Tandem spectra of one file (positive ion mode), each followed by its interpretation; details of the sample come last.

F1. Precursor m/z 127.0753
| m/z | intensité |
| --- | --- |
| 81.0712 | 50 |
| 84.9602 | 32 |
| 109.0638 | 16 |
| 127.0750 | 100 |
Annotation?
Ion formula probably C7H11O2+. This scan alone may not settle the call. Retention 36 s.

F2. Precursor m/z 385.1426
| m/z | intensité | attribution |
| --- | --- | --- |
| 179.0172 | 12 |  |
| 181.0368 | 11 | C8H7NO4+• |
| 181.0860 | 50 | C10H13O3+ |
| 183.1035 | 12 | C13H13N+• |
| 194.0372 | 19 |  |
| 204.0246 | 17 | C11H8O2S+• |
| 217.1127 | 14 |  |
| 221.0628 | 14 | C12H13O2S+ loss of C5H12N2O4 |
| 222.1102 | 20 |  |
| 225.0561 | 46 |  |
| 237.0566 | 100 | C12H13O3S+ loss of C5H12N2O3 |
| 238.0581 | 11 |  |
| 239.0630 | 17 |  |
| 295.0906 | 12 |  |
| 314.1083 | 50 | C17H18N2O2S+• |
| 326.1028 | 35 |  |
| 327.1028 | 20 |  |
| 385.1433 | 94 | C17H25N2O6S+ precursor |
Which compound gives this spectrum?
Ion formula probably C17H25N2O6S+. This scan alone may not settle the call. (p = 0.70). Retention 133 s.

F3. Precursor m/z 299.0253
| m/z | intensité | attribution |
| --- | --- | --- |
| 120.0446 | 16 | C7H6NO+ loss of C3H5N3O2S2 |
| 135.0810 | 10 |  |
| 136.0364 | 9 |  |
| 148.0493 | 31 | C7H6N3O+ loss of C3H5NO2S2 |
| 149.0528 | 6 |  |
| 152.0564 | 9 |  |
| 181.0178 | 12 | C6H5N4OS+ loss of C4H6O2S |
| 184.0048 | 100 |  |
| 186.0023 | 9 |  |
| 201.0137 | 10 | C7H9N2OS2+ loss of C3H2N2O2 |
| 213.0911 | 8 |  |
| 249.1224 | 16 |  |
| 259.2541 | 9 |  |
| 261.9785 | 7 |  |
| 275.9103 | 9 |  |
| 282.1637 | 9 |  |
| 283.2628 | 14 |  |
| 299.0248 | 39 | C10H11N4O3S2+ precursor |
Which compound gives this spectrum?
Ion formula probably C10H11N4O3S2+. This scan alone may not settle the call. (p = 0.72). Retention 163 s.
Structure candidates for C10H10N4O3S2 [M+H]+, most likely first: 0.08 Cc1nnc(NS(=O)(=O)c2ccc(NC=O)cc2)s1 (in silico); 0.03 4-[(5-methyl-1,3,4-thiadiazol-2-yl)sulfamoyl]benzamide, Cc1nnc(NS(=O)(=O)c2ccc(C(N)=O)cc2)s1; 0.89 other

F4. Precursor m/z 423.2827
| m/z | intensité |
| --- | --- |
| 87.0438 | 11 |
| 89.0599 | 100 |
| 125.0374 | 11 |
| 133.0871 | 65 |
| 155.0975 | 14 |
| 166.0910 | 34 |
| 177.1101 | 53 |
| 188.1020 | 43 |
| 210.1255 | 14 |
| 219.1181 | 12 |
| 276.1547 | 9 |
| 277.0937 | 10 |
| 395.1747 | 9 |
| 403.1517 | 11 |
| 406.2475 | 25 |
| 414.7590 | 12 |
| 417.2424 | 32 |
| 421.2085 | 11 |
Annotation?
Fragments with one fitting formula: 89.0599 C4H9O2+, 87.0438 C4H7O2+. Commonly read as 89.0599 (polyethylene glycol unit), though other structures fit. Retention 197 s.

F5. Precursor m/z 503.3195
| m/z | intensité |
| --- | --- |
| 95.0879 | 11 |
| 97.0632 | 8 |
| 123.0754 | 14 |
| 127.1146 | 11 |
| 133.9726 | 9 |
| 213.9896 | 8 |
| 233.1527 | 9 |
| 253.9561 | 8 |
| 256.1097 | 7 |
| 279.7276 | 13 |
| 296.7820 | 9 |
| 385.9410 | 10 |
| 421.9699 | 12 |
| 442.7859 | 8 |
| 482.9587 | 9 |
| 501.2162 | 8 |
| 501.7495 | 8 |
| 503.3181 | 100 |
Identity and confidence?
Ion formula probably C29H44NO6+. What was isolated is the M+1 isotope of that ion. Retention 270 s.

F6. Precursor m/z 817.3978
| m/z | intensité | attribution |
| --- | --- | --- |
| 87.0456 | 9 |  |
| 126.9490 | 9 |  |
| 152.8920 | 12 |  |
| 167.9961 | 10 |  |
| 184.9987 | 9 |  |
| 203.0111 | 22 |  |
| 259.0432 | 11 |  |
| 273.2235 | 9 |  |
| 321.2407 | 11 |  |
| 324.2779 | 9 |  |
| 331.0248 | 9 |  |
| 359.0183 | 19 |  |
| 361.0399 | 100 | C13H13O12+ |
| 575.0104 | 11 |  |
| 661.8489 | 9 |  |
| 815.3815 | 46 |  |
| 815.4808 | 10 |  |
| 817.3967 | 88 | C41H62NaO15+ precursor |
Best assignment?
Ion formula probably C41H62NaO15+. Likely class: Prenol lipids. (p = 0.86). Retention 321 s.
Structure candidates for C41H62O15 [M+Na]+, most likely first: 0.19 Betavulgaroside IV, CC1(C)CCC2(C(=O)O)CCC3(C)C(=CCC4C5(C)CCC(OC6OC(C(=O)O)C(O)C(OC(OCC(=O)O)C(O)C(=O)O)C6O)C(C)(C)C5CCC43C)C2C1; 0.81 other

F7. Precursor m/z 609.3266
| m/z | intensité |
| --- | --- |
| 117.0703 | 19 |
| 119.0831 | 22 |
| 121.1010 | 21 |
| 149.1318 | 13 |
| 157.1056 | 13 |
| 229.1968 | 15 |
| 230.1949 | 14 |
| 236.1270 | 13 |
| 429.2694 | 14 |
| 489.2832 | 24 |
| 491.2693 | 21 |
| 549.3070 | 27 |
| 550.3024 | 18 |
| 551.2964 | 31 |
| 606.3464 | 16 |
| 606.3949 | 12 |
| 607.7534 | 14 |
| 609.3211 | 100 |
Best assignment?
Neutral losses: C2H4O2 to 549.3070. Fragments with one fitting formula: 149.1318 C11H17+, 121.1010 C9H13+, 117.0703 C9H9+. Retention 362 s.

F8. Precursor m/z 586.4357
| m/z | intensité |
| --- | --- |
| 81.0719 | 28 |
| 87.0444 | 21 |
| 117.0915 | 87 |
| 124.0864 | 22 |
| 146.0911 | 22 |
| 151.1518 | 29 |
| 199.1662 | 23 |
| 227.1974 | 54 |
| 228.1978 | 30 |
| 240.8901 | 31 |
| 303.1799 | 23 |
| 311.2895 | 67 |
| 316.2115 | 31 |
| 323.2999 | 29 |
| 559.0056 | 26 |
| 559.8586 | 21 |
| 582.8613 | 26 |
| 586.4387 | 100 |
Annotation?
Fragments with one fitting formula: 146.0911 C5H12N3O2+, 124.0864 C6H10N3+, 117.0915 C6H13O2+, 87.0444 C4H7O2+. Retention 512 s.

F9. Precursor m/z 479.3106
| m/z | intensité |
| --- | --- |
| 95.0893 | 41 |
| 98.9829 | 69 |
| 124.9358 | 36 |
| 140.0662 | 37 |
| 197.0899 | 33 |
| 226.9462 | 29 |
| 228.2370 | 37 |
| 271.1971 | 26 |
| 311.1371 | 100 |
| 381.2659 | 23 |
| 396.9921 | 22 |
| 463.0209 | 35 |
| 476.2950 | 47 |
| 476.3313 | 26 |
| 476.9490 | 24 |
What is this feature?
Ion formula probably C24H48O7P+. This scan alone may not settle the call. Retention 607 s.

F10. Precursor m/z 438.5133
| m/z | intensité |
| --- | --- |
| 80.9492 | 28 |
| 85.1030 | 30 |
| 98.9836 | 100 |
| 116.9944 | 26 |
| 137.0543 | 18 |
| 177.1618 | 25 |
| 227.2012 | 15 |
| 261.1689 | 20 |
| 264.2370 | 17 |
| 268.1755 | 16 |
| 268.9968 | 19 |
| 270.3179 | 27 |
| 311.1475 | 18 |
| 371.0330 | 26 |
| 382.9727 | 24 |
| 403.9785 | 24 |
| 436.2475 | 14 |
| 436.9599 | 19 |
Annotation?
Likely inorganic or metal-containing ion. This scan alone may not settle the call. (p = 0.73). Retention 612 s.

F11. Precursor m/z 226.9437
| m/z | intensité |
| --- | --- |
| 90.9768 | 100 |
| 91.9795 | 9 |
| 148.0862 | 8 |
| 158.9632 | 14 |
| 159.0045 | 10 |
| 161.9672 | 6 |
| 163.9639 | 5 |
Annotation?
Likely inorganic or metal-containing ion. This scan alone may not settle the call. (p = 0.77). Retention 630 s.

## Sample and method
Source: Homo sapiens
MS platform: maXis impact HD
Extract: 90% ethanol-water
Method: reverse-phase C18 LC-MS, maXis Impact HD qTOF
Material: stool (fecal swab)
Data set: American Gut Phase 1 - Metabolomics
Repository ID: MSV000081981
